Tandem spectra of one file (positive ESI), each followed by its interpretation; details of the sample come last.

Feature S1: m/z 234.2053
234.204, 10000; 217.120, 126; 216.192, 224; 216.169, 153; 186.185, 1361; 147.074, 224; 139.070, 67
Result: Ion formula probably C12H28NO3+. Eluted at 3.4 min.
Annotated peaks: 186.185 C11H24NO+ (loss of CH4O2); 234.204 C12H28NO3+ (precursor)
Candidates for C12H27NO3 [M+H]+, with the chance of each: 0.14 N,N-bis(2-hydroxyethyl)octan-1-amine oxide, CCCCCCCC[N+]([O-])(CCO)CCO; 0.86 not listed

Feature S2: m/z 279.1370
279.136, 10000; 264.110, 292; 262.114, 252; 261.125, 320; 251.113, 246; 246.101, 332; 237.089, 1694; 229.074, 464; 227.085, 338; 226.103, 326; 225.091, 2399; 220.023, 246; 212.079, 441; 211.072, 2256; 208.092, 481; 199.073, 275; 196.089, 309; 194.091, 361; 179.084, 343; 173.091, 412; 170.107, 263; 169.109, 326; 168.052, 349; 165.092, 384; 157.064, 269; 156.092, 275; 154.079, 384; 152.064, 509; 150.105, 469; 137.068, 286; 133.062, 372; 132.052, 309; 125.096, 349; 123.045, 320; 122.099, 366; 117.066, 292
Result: Ion formula probably C19H19O2+. Eluted at 3.3 min.

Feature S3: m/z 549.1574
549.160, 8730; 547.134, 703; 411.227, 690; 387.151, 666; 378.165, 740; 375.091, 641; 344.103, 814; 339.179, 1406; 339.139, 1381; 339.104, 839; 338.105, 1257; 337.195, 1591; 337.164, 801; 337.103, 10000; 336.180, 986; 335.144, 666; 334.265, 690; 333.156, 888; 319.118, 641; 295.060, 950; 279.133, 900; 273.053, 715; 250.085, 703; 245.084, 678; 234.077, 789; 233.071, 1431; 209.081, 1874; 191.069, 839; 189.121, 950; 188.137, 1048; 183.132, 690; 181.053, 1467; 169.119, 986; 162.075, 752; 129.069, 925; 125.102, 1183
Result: Ion formula probably C24H30NaO13+. This scan alone may not settle the call. Eluted at 3.3 min.
Annotated peaks: 129.069 C10H9+; 169.119 C8H18NaO2+; 191.069 C11H11O3+; 209.081 C11H13O4+; 279.133 C17H20NaO2+; 319.118 C17H19O6+; 333.156 C15H25O8+; 335.144 C16H24NaO6+; 337.103 C18H18NaO5+; 339.104 C14H20NaO8+; 339.139 C15H24NaO7+; 549.160 C24H30NaO13+ (precursor)

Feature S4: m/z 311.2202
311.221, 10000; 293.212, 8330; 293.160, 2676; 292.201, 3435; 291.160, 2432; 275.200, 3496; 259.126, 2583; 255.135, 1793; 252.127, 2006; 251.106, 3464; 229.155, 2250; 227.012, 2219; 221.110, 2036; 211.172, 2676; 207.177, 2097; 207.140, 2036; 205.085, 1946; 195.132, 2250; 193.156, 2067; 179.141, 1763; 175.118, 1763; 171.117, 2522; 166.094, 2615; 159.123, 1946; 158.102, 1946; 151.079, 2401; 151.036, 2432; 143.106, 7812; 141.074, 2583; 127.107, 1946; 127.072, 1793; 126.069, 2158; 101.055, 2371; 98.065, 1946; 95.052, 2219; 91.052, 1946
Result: Ion formula probably C18H31O4+. Some main peaks are unassigned, so the spectrum may be mixed. Eluted at 3.4 min.

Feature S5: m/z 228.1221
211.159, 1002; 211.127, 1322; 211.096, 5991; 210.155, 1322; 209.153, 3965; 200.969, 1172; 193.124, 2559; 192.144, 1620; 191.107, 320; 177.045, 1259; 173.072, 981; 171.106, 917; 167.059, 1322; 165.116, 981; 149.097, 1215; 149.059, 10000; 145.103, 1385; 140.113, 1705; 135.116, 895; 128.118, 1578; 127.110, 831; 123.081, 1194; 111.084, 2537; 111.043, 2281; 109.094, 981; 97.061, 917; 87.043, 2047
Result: Ion formula C11H18NO4+; adduct and structure open. Eluted at 3.3 min.

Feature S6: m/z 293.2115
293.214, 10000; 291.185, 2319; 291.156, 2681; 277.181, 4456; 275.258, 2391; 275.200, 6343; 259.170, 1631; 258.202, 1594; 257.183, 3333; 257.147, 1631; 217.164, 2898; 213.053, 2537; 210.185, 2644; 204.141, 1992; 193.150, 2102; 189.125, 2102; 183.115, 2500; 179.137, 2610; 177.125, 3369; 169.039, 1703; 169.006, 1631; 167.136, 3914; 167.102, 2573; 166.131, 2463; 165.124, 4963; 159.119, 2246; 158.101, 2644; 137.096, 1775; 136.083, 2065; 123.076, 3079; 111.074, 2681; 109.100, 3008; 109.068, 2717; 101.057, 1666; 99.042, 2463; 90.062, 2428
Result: Precursor loses H2O to 275.200. Eluted at 3.4 min.

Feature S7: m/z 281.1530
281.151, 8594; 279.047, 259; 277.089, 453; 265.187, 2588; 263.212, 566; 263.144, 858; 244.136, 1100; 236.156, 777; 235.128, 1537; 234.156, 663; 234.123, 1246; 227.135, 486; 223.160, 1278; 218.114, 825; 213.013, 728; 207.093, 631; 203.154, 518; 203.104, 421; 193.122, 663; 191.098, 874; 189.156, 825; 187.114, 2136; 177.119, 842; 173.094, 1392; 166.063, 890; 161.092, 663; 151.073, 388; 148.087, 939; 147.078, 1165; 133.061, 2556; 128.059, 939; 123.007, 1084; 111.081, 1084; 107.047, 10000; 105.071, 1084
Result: Ion formula probably C19H21O2+. Some main peaks are unassigned, so the spectrum may be mixed. Eluted at 3.5 min.

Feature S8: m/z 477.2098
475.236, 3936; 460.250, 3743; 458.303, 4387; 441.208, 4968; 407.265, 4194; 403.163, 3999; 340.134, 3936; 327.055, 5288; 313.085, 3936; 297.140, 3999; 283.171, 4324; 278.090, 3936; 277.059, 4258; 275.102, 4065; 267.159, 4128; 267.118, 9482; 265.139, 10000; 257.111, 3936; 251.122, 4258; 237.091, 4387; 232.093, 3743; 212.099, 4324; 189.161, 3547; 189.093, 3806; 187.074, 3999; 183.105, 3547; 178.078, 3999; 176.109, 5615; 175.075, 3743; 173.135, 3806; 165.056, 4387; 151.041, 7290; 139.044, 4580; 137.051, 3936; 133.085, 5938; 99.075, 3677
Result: Ion formula C25H33O9+; adduct and structure open. This scan alone may not settle the call. Some main peaks are unassigned, so the spectrum may be mixed. Eluted at 3.4 min.

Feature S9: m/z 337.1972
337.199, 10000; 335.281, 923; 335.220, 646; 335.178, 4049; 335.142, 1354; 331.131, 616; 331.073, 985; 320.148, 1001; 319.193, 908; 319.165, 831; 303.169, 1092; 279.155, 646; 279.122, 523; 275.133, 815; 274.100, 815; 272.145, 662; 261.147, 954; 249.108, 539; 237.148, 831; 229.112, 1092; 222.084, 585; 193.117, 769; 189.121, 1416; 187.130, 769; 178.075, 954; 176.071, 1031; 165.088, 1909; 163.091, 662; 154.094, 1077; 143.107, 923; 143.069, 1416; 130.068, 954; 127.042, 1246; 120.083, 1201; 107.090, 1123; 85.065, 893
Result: Ion formula probably C17H30NaO5+. This spectrum alone may not be enough to confirm it. Eluted at 3.3 min.

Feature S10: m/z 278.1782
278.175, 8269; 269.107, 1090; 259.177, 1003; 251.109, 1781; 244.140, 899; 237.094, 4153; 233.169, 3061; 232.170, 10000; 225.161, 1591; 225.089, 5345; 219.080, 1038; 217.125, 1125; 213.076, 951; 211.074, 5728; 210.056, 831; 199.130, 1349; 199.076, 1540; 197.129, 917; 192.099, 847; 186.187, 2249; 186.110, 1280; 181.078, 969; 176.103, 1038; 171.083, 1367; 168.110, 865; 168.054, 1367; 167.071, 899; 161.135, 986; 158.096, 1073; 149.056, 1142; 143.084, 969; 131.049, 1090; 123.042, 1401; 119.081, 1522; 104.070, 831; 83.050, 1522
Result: By mass alone: 104.070 C4H10NO2+, 83.050 C5H7O+. Eluted at 3.4 min.

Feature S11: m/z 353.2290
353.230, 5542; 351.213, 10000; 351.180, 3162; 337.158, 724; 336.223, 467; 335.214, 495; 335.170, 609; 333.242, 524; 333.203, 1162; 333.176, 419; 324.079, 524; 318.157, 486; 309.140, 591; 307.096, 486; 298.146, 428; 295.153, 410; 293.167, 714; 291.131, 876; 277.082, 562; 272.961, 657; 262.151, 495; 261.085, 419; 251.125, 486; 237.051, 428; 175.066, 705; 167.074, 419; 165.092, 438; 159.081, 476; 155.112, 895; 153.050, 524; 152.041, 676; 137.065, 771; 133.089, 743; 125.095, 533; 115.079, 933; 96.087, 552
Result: Ion formula probably C20H33O5+. This scan alone may not settle the call. Eluted at 3.3 min.

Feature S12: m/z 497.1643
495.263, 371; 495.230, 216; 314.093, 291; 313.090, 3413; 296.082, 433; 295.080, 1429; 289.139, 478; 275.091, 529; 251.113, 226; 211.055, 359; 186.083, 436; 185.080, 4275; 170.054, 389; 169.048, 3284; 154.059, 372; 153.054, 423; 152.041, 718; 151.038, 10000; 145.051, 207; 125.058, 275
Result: Tentatively COc1cc(C(=O)OCC2OC(Oc3cc(OC)c(OC)c(OC)c3)C(O)C(O)C2O)ccc1O or a related isomer (C23H28O12, [M+H]+). Class: Tannins. Eluted at 3.3 min.
Annotated peaks: 151.038 C8H7O3+; 153.054 C8H9O3+; 185.080 C9H13O4+; 275.091 C15H15O5+; 295.080 C14H15O7+; 313.090 C14H17O8+
Candidates for C23H28O12 [M+H]+, with the chance of each: 0.50 COc1cc(C(=O)OCC2OC(Oc3cc(OC)c(OC)c(OC)c3)C(O)C(O)C2O)ccc1O; 0.50 not listed

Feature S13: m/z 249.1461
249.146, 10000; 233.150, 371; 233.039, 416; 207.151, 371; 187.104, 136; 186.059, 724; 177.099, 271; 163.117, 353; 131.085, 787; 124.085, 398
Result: Ion formula probably C13H22NaO3+. This scan alone may not settle the call. Eluted at 3.5 min.

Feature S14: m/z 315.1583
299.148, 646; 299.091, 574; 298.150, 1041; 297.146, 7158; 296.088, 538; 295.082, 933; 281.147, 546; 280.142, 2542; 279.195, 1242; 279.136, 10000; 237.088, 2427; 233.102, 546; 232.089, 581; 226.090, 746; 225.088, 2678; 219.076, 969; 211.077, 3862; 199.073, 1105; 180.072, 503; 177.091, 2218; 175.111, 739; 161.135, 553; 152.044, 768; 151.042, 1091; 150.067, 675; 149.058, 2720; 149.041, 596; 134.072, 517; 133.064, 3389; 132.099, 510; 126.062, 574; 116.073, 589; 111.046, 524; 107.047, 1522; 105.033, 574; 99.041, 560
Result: Likely formula C19H22O4 ([M+H]+, ion C19H23O4+). Eluted at 3.3 min.
Annotated peaks: 105.033 C7H5O+; 133.064 C9H9O+; 149.058 C9H9O2+; 175.111 C12H15O+; 177.091 C11H13O2+; 211.077 C14H11O2+; 279.136 C19H19O2+ (loss of 2 H2O); 297.146 C19H21O3+ (loss of H2O)

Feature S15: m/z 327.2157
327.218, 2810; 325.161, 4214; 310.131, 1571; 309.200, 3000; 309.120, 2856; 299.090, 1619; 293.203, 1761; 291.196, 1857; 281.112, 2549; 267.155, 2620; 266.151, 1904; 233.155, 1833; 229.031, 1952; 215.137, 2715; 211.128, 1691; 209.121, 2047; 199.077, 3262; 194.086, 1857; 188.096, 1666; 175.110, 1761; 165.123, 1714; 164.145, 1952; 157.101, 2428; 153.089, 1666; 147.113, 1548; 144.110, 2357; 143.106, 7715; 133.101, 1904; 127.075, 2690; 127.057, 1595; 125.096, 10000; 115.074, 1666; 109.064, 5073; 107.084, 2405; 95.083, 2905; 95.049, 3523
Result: Ion formula probably C18H31O5+. Some main peaks are unassigned, so the spectrum may be mixed. Eluted at 3.4 min.

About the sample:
Source: Homo sapiens
Instrument: maXis
Preparation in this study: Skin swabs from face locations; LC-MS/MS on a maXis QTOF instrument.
Time: day 1, 4 hours after first use
Treatment: Colgate facial cleanser
Material: facial skin swab
Study: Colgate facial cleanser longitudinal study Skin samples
